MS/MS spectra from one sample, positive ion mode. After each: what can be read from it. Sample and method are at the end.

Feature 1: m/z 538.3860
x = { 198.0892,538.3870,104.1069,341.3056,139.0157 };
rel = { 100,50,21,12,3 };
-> C27H57NO7P+; most likely C27H56NO7P as [M+H]+. No structure assigned. Confidence 0.87. Eluted at 614 s.
Ranked candidates: CCCCCCCCCCCCCCCCOCC(COP(=O)([O-])OCCC[N+](C)(C)C)OC(C)=O as [M+H]+: 0.07; CCCCCCCCCCCCCCCCOCC(COP(=O)(OC)OCC[N+](C)(C)C)OC(C)=O as [M]+: 0.04; CCCCCCCCCCCCCCCCCC(=O)OCC(O)COP(=O)([O-])OCCC[N+](C)(C)C as [M+H]+: 0.04; other: 0.85
Annotated peaks: 104.1069 C5H14NO+; 198.0892 C6H17NO4P+; 341.3056 C21H41O3+; 538.3870 C27H57NO7P+ precursor

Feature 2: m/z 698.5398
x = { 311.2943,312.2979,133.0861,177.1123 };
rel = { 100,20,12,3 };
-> Likely CCCCCCCCCCCCCCCCCC(=O)OCCOCCOCCOCCOCCOCCOCCOCCOCCO or a close isomer (C36H72O11, [M+NH4]+). Class: Fatty Acyls. Confidence 0.73. Eluted at 628 s.
Ranked candidates for C36H72O11 [M+NH4]+: CCCCCCCCCCCCCCCCCC(=O)OCCOCCOCCOCCOCCOCCOCCOCCOCCO: 0.73; other: 0.27
Annotated peaks: 133.0861 C6H13O3+; 311.2943 C20H39O2+

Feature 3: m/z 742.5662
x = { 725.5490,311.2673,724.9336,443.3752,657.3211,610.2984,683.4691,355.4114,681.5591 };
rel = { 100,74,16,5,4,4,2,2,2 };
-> The ion is C38H80NO12+. A better scan would help confirm this. Eluted at 630 s.

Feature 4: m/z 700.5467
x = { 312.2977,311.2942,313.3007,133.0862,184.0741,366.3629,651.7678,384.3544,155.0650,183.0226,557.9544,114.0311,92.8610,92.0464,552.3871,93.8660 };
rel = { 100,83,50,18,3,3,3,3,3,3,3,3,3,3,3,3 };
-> Ion formula probably C36H76NO11+. What was isolated is the M+2 isotope of that ion. Eluted at 632 s.

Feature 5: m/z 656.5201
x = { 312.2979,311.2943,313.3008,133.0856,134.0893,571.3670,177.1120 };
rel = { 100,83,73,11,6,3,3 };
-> Reads as inorganic or metal-containing ion. A better scan would help confirm this. Confidence 0.78. Eluted at 644 s.

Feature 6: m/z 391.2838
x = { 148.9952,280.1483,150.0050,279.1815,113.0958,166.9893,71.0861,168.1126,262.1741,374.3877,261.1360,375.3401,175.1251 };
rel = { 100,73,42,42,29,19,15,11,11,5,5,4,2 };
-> The ion is C24H39O4+. A better scan would help confirm this. Much of the strong signal is not assigned to this ion. Eluted at 652 s.

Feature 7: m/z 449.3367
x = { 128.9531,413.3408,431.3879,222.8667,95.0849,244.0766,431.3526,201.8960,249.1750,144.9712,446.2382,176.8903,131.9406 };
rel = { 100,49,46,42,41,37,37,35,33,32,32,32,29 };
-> Ion formula probably C26H45N2O4+. A better scan would help confirm this. Eluted at 652 s.

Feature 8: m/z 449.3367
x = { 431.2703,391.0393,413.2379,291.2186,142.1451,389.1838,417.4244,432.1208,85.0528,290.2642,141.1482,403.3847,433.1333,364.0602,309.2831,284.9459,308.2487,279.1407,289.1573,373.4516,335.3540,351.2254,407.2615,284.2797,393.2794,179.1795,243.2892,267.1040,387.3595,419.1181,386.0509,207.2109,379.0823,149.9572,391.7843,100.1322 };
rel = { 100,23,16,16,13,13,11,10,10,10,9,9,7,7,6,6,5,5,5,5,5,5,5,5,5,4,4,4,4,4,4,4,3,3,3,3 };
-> Ion formula probably C26H45N2O4+. A better scan would help confirm this. Much of the strong signal is not assigned to this ion. Eluted at 653 s.

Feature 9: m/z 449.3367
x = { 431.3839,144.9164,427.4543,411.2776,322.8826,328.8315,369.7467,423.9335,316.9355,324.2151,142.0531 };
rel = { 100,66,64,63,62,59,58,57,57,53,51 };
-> Ion formula probably C26H45N2O4+. A better scan would help confirm this. Eluted at 659 s.

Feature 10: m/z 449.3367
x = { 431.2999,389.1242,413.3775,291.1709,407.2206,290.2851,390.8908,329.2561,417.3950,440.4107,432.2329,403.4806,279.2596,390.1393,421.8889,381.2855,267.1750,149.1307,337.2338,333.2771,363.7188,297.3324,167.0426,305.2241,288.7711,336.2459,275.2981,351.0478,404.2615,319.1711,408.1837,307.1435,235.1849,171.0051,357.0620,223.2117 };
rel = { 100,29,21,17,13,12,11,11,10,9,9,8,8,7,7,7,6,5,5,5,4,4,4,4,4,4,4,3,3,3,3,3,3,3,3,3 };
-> Ion formula probably C26H45N2O4+. A better scan would help confirm this. Eluted at 660 s.

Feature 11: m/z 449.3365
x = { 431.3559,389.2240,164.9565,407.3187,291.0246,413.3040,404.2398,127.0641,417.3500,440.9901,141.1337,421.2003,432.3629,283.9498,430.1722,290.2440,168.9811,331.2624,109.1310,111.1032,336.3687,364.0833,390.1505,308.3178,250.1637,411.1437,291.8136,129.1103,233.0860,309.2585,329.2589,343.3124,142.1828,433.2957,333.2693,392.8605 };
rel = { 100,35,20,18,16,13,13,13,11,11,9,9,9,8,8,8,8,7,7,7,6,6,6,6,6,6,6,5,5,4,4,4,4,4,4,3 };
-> Ion formula probably C26H45N2O4+. A better scan would help confirm this. Much of the strong signal is not assigned to this ion. Eluted at 668 s.

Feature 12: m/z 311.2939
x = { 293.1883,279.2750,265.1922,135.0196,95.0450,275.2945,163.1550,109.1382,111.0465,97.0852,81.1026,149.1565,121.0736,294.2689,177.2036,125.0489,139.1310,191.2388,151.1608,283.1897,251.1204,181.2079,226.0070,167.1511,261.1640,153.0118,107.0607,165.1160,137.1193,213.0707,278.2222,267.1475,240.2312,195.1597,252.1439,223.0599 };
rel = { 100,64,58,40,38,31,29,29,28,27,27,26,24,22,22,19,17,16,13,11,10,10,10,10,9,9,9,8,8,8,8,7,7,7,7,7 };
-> Mass differences fit NH3 to 294.2689. Low-mass fragments fit 107.0607 C6H7N2+. Eluted at 672 s.

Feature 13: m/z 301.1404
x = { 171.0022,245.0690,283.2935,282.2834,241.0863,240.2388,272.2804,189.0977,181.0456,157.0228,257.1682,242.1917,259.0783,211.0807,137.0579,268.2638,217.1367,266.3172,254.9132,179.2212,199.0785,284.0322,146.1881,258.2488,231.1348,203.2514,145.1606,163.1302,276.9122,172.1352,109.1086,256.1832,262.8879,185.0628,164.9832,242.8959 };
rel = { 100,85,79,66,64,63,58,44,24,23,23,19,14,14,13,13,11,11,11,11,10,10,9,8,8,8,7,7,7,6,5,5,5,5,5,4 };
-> Ion formula probably C16H22NaO4+. Much of the strong signal is not assigned to this ion. Eluted at 675 s.

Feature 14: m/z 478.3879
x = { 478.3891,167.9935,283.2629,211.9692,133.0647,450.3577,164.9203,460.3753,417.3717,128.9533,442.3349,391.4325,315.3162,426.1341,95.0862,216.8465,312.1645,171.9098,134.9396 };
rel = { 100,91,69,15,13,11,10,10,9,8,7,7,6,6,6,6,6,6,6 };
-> Ion formula probably C29H52NO4+. Eluted at 675 s.

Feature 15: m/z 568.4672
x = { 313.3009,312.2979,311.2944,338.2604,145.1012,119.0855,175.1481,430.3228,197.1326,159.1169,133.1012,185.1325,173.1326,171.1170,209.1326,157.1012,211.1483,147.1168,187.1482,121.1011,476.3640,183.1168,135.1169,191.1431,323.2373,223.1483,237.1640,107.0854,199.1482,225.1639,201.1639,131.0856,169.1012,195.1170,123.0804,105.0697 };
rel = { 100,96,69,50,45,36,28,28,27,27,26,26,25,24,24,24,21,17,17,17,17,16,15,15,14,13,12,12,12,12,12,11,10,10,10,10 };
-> Low-mass fragments fit 173.1326 C13H17+, 171.1170 C13H15+, 169.1012 C13H13+, 159.1169 C12H15+, 157.1012 C12H13+, 147.1168 C11H15+, 145.1012 C11H13+, 135.1169 C10H15+, 133.1012 C10H13+, 131.0856 C10H11+, 123.0804 C8H11O+, 121.1011 C9H13+, 119.0855 C9H11+, 107.0854 C8H11+, 105.0697 C8H9+. Eluted at 677 s.

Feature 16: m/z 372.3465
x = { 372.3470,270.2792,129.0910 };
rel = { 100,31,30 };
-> The ion is C22H46NO3+. A better scan would help confirm this. Confidence 0.91. Eluted at 679 s.
Annotated peaks: 129.0910 C7H13O2+; 270.2792 C17H36NO+; 372.3470 C22H46NO3+ precursor

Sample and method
Organism: Homo sapiens
Run details: method: LC-MS positive mode, Orbitrap Velos, CSH column; extract: modified Folch chloroform/methanol; material: plasma
Project: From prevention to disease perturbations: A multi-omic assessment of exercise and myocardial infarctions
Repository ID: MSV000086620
